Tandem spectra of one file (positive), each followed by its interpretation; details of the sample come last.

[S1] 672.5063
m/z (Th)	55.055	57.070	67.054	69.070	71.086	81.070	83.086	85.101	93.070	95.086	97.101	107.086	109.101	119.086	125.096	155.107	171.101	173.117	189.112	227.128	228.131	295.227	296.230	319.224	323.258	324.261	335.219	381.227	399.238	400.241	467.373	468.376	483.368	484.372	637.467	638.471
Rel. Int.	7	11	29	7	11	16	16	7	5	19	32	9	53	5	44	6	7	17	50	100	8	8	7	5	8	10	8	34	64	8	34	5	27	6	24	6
Ion formula probably C37H70NO9+. Eluted at 9.5 min.
Peaks:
- 637.467 C37H65O8+ loss of H2O + NH3
- 483.368 C28H51O6+
- 467.373 C28H51O5+
- 399.238 C21H35O7+
- 323.258 C20H35O3+
- 295.227 C18H31O3+
- 227.128 C12H19O4+
- 189.112 C9H17O4+
- 173.117 C9H17O3+
- 171.101 C9H15O3+
- 155.107 C9H15O2+
- 125.096 C8H13O+
- 119.086 C9H11+
- 109.101 C8H13+
- 107.086 C8H11+
- 97.101 C7H13+
- 95.086 C7H11+
- 93.070 C7H9+
- 85.101 C6H13+
- 83.086 C6H11+
- 81.070 C6H9+
- 71.086 C5H11+
- 69.070 C5H9+
- 67.054 C5H7+
- 57.070 C4H9+
- 55.055 C4H7+

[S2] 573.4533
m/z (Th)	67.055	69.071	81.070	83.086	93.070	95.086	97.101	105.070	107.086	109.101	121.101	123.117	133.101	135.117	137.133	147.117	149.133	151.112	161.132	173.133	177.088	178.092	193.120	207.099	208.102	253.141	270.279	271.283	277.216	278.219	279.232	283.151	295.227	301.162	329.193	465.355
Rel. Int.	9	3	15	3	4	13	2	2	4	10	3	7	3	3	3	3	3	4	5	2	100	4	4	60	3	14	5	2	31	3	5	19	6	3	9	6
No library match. No formula scored well. Low-mass fragments fit 109.101 C8H13+, 95.086 C7H11+, 81.070 C6H9+. Eluted at 9.5 min.

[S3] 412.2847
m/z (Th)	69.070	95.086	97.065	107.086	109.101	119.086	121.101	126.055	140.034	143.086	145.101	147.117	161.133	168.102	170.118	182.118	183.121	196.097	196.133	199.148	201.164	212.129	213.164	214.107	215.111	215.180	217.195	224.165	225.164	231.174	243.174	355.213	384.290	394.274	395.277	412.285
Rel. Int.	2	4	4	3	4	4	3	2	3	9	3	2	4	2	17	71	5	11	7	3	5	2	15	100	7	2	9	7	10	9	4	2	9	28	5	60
The ion is C26H38NO3+. Eluted at 9.5 min.
Peaks:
- 412.285 precursor
- 394.274 C26H36NO2+ loss of H2O
- 384.290 C25H38NO2+ loss of CO
- 243.174 C17H23O+
- 231.174 C16H23O+
- 225.164 C17H21+
- 224.165 C13H22NO2+
- 217.195 C16H25+
- 213.164 C16H21+
- 201.164 C15H21+
- 196.133 C11H18NO2+
- 196.097 C10H14NO3+
- 182.118 C10H16NO2+
- 170.118 C9H16NO2+
- 143.086 C11H11+
- 119.086 C9H11+
- 109.101 C8H13+

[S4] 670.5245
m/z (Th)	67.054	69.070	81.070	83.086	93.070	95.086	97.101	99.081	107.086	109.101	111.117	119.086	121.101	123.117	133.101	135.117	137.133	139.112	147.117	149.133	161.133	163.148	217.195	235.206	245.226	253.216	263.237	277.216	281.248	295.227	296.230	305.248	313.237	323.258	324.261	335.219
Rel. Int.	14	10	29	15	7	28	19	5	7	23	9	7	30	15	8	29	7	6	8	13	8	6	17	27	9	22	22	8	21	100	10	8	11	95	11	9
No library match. Tentative formulas, best first: C38H72NO8+ (97% of fragment height). If right, neutral C38H71NO8, [M+H]+. Under C38H72NO8+: assigned ions: 323.258 C20H35O3+, 313.237 C18H33O4+, 305.248 C20H33O2+, 295.227 C18H31O3+, 281.248 C18H33O2+, 277.216 C18H29O2+, 263.237 C18H31O+, 253.216 C16H29O2+, 245.226 C18H29+, 235.206 C16H27O+, 217.195 C16H25+, 163.148 C12H19+, 161.133 C12H17+, 149.133 C11H17+, 147.117 C11H15+, 139.112 C9H15O+, 137.133 C10H17+, 135.117 C10H15+, 133.101 C10H13+, 119.086 C9H11+, 111.117 C8H15+, 109.101 C8H13+, 107.086 C8H11+, 99.081 C6H11O+, 97.101 C7H13+, 95.086 C7H11+, 93.070 C7H9+, 83.086 C6H11+, 81.070 C6H9+, 69.070 C5H9+, 67.054 C5H7+. Eluted at 9.5 min.

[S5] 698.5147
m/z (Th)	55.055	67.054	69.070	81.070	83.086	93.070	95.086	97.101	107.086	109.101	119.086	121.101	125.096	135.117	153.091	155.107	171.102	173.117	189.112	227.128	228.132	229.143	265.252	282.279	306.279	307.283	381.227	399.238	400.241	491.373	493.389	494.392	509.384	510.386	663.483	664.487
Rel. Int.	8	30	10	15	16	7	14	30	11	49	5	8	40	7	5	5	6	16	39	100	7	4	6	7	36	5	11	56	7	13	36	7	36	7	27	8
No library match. No formula scored well. Low-mass fragments fit 173.117 C9H17O3+, 171.102 C9H15O3+, 135.117 C10H15+, 125.096 C8H13O+, 109.101 C8H13+, 107.086 C8H11+, 97.101 C7H13+, 95.086 C7H11+, 93.070 C7H9+, 83.086 C6H11+, 81.070 C6H9+, 69.070 C5H9+, 67.054 C5H7+, 55.055 C4H7+. Eluted at 9.5 min.

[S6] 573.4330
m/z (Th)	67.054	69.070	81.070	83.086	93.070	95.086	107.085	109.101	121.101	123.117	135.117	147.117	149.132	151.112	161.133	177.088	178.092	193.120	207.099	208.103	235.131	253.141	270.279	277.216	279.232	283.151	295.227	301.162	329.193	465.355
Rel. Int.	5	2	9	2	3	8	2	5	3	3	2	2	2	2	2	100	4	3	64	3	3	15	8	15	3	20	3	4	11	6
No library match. No formula scored well. Low-mass fragments fit 109.101 C8H13+, 95.086 C7H11+, 81.070 C6H9+. Eluted at 9.5 min.

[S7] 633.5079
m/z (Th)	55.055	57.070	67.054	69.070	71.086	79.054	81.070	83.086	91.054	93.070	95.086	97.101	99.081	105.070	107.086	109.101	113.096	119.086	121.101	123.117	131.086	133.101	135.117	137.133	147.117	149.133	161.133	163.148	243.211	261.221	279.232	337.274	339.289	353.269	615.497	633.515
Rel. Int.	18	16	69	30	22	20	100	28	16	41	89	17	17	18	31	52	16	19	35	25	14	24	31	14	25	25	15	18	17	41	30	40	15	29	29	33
Ion formula probably C39H69O6+. Eluted at 9.5 min.
Peaks:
- 633.515 precursor
- 615.497 C39H67O5+ loss of H2O
- 353.269 C21H37O4+
- 339.289 C21H39O3+
- 337.274 C21H37O3+
- 279.232 C18H31O2+
- 261.221 C18H29O+
- 243.211 C18H27+
- 163.148 C12H19+
- 161.133 C12H17+
- 149.133 C11H17+
- 147.117 C11H15+
- 137.133 C10H17+
- 135.117 C10H15+
- 133.101 C10H13+
- 131.086 C10H11+
- 119.086 C9H11+
- 113.096 C7H13O+
- 109.101 C8H13+
- 107.086 C8H11+
- 105.070 C8H9+
- 99.081 C6H11O+
- 97.101 C7H13+
- 95.086 C7H11+
- 93.070 C7H9+
- 91.054 C7H7+
- 83.086 C6H11+
- 81.070 C6H9+
- 79.054 C6H7+
- 71.086 C5H11+
- 69.070 C5H9+
- 67.054 C5H7+
- 57.070 C4H9+
- 55.055 C4H7+

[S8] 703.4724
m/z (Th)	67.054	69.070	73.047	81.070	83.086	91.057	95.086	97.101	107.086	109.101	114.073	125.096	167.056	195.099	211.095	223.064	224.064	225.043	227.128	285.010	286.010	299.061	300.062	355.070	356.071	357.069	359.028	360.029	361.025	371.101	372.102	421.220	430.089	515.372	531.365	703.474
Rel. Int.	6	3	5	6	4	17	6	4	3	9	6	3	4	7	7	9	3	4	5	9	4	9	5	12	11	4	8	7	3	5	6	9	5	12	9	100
Ion formula probably C39H68NaO9+. Another ion of the same compound would help confirm this. Eluted at 9.5 min.

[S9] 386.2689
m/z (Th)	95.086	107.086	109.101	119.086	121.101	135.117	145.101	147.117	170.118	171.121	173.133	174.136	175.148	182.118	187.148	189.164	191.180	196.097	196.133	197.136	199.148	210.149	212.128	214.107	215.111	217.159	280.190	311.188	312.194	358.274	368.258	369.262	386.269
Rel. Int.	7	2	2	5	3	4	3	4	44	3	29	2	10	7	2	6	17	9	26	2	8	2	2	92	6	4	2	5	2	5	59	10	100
Likely formula C24H35NO3 ([M+H]+, ion C24H36NO3+). Eluted at 9.5 min.
Peaks:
- 386.269 precursor
- 368.258 C24H34NO2+ loss of H2O
- 358.274 C23H36NO2+ loss of CO
- 217.159 C15H21O+
- 199.148 C15H19+
- 196.133 C11H18NO2+
- 196.097 C10H14NO3+
- 191.180 C14H23+
- 189.164 C14H21+
- 182.118 C10H16NO2+
- 175.148 C13H19+
- 173.133 C13H17+
- 170.118 C9H16NO2+
- 147.117 C11H15+
- 135.117 C10H15+
- 119.086 C9H11+
- 95.086 C7H11+

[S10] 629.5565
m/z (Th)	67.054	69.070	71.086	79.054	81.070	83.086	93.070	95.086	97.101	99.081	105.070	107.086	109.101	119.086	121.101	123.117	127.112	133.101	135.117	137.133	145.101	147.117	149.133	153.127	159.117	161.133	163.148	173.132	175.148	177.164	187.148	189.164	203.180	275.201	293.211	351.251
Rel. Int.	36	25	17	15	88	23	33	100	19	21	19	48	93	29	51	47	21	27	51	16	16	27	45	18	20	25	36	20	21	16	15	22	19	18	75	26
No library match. No formula scored well. Low-mass fragments fit 173.132 C13H17+, 163.148 C12H19+, 161.133 C12H17+, 159.117 C12H15+, 153.127 C10H17O+, 149.133 C11H17+, 147.117 C11H15+, 145.101 C11H13+, 137.133 C10H17+, 135.117 C10H15+, 133.101 C10H13+, 127.112 C8H15O+, 119.086 C9H11+, 109.101 C8H13+, 107.086 C8H11+, 105.070 C8H9+, 99.081 C6H11O+, 97.101 C7H13+, 95.086 C7H11+, 93.070 C7H9+, 83.086 C6H11+, 81.070 C6H9+, 79.054 C6H7+, 71.086 C5H11+, 69.070 C5H9+, 67.054 C5H7+. Eluted at 9.6 min.

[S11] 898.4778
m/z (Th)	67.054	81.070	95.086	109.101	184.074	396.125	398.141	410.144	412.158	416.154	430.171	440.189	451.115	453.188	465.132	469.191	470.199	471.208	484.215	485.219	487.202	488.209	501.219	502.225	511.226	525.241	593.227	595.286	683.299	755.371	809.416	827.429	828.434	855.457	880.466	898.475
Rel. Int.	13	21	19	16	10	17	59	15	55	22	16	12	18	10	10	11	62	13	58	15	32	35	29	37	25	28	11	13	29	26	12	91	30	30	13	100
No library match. No formula scored well. Mass differences fit H2O to 880.466. Low-mass fragments fit 109.101 C8H13+, 95.086 C7H11+, 81.070 C6H9+, 67.054 C5H7+. Eluted at 9.6 min.

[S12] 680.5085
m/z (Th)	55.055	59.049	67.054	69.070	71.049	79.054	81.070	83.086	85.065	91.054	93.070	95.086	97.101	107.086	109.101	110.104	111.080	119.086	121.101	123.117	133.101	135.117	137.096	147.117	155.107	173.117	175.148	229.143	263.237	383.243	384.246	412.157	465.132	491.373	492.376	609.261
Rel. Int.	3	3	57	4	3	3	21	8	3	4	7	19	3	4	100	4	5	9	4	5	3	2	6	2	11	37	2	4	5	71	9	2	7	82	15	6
Ion formula probably C39H70NO8+. Eluted at 9.6 min.
Peaks:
- 491.373 C30H51O5+
- 383.243 C21H35O6+
- 263.237 C18H31O+
- 173.117 C9H17O3+
- 155.107 C9H15O2+
- 137.096 C9H13O+
- 119.086 C9H11+
- 111.080 C7H11O+
- 109.101 C8H13+
- 107.086 C8H11+
- 95.086 C7H11+
- 93.070 C7H9+
- 91.054 C7H7+
- 83.086 C6H11+
- 81.070 C6H9+
- 69.070 C5H9+
- 67.054 C5H7+

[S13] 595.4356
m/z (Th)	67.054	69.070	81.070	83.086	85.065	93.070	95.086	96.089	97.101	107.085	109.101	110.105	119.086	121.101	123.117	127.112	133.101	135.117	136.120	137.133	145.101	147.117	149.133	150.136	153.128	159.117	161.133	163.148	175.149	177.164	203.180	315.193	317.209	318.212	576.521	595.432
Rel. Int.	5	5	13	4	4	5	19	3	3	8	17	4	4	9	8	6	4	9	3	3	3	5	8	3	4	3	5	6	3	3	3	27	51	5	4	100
Ion formula probably C36H60NaO5+. This scan alone may not settle the call. Eluted at 9.6 min.
Peaks:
- 595.432 precursor
- 317.209 C18H30NaO3+
- 315.193 C18H28NaO3+
- 203.180 C15H23+
- 177.164 C13H21+
- 175.149 C13H19+
- 163.148 C12H19+
- 161.133 C12H17+
- 159.117 C12H15+
- 153.128 C10H17O+
- 149.133 C11H17+
- 147.117 C11H15+
- 145.101 C11H13+
- 137.133 C10H17+
- 135.117 C10H15+
- 133.101 C10H13+
- 127.112 C8H15O+
- 119.086 C9H11+
- 109.101 C8H13+
- 107.085 C8H11+
- 97.101 C7H13+
- 95.086 C7H11+
- 93.070 C7H9+
- 85.065 C5H9O+
- 83.086 C6H11+
- 81.070 C6H9+
- 69.070 C5H9+
- 67.054 C5H7+

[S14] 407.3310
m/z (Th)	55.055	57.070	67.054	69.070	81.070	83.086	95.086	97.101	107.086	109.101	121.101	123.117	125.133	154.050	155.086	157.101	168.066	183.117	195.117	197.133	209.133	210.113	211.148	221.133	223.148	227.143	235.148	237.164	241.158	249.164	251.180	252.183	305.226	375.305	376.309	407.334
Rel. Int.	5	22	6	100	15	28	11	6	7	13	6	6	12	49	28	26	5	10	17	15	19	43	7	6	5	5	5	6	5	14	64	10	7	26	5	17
Ion formula probably C29H43O+. Eluted at 9.6 min.
Peaks:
- 407.334 precursor
- 375.305 C28H39+ loss of CH4O
- 305.226 C23H29+
- 251.180 C19H23+
- 249.164 C19H21+
- 241.158 C17H21O+
- 237.164 C18H21+
- 235.148 C18H19+
- 227.143 C16H19O+
- 223.148 C17H19+
- 221.133 C17H17+
- 211.148 C16H19+
- 209.133 C16H17+
- 197.133 C15H17+
- 195.117 C15H15+
- 183.117 C14H15+
- 157.101 C12H13+
- 155.086 C12H11+
- 125.133 C9H17+
- 109.101 C8H13+
- 107.086 C8H11+
- 97.101 C7H13+
- 95.086 C7H11+
- 83.086 C6H11+
- 81.070 C6H9+
- 69.070 C5H9+
- 67.054 C5H7+
- 57.070 C4H9+
- 55.055 C4H7+
Ranked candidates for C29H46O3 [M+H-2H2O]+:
- COC1C=C2C(=CCC3(C)C2CCC3C(C)C=CC(C)C(C)C)C2(C)CCC(O)CC12O, p=0.17
- something else, p=0.83

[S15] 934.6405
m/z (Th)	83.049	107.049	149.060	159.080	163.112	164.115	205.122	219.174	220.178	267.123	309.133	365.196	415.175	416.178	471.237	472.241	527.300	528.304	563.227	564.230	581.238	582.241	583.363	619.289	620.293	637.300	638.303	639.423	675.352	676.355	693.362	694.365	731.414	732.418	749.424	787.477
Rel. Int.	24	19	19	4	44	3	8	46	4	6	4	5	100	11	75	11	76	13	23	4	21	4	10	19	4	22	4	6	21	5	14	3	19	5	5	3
Likely CC(C)(C)c1cc(CCC(=O)OCC(CO)(COC(=O)CCc2cc(C(C)(C)C)c(O)c(C(C)(C)C)c2)COC(=O)CCc2cc(C(C)(C)C)c(O)c(C(C)(C)C)c2)cc(C(C)(C)C)c1O (C56H84O10, [M+NH4]+). Eluted at 9.6 min.
Peaks:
- 749.424 C44H61O10+
- 693.362 C40H53O10+
- 637.300 C36H45O10+
- 583.363 C35H51O7+
- 581.238 C32H37O10+
- 527.300 C31H43O7+
- 471.237 C27H35O7+
- 415.175 C23H27O7+
- 365.196 C20H29O6+
- 309.133 C16H21O6+
- 267.123 C14H19O5+
- 219.174 C15H23O+ (*Cc1cc(C(C)(C)C)c(O)c(C(C)(C)C)c1)
- 205.122 C13H17O2+
- 163.112 C11H15O+
- 149.060 C9H9O2+
- 107.049 C7H7O+ hydroxybenzyl
- 83.049 C5H7O+
Ranked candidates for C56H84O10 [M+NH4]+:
- CC(C)(C)c1cc(CCC(=O)OCC(CO)(COC(=O)CCc2cc(C(C)(C)C)c(O)c(C(C)(C)C)c2)COC(=O)CCc2cc(C(C)(C)C)c(O)c(C(C)(C)C)c2)cc(C(C)(C)C)c1O, p=0.75
- something else, p=0.25

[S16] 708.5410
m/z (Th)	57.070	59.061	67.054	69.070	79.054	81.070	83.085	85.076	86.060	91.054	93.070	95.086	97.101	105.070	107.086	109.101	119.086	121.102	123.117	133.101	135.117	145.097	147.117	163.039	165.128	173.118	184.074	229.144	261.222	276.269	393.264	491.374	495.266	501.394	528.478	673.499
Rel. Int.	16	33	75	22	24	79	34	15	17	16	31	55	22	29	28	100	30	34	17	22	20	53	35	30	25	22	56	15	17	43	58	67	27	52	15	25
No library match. Tentative formulas, best first: C41H74NO8+ (86% of fragment height). If right, neutral C41H73NO8, [M+H]+. Under C41H74NO8+: fragment formulas: 528.478 C35H62NO2+, 501.394 C32H53O4+, 491.374 C30H51O5+, 393.264 C23H37O5+, 276.269 C19H34N+, 261.222 C18H29O+, 229.144 C12H21O4+, 173.118 C9H17O3+, 165.128 C11H17O+, 163.039 C9H7O3+, 147.117 C11H15+, 135.117 C10H15+, 133.101 C10H13+, 119.086 C9H11+, 109.101 C8H13+, 107.086 C8H11+, 105.070 C8H9+, 97.101 C7H13+, 95.086 C7H11+, 93.070 C7H9+, 91.054 C7H7+, 86.060 C4H8NO+, 83.085 C6H11+, 81.070 C6H9+, 79.054 C6H7+, 69.070 C5H9+, 67.054 C5H7+, 57.070 C4H9+. Mass differences fit C6H12O6 to 528.478. Eluted at 9.6 min.

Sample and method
Sample origin: Alternaria
Mass spectrometer: Q Exactive
Study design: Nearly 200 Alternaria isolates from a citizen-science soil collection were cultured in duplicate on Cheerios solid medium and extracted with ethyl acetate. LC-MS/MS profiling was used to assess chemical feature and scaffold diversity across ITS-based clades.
Material: fungal culture extract
Extract: ethyl acetate
Method: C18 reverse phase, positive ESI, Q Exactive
Time: 3 weeks
Dataset: Chemical and Genetic Fungal Diversity
Tags: LCMS, ALTERNARIA
Accession: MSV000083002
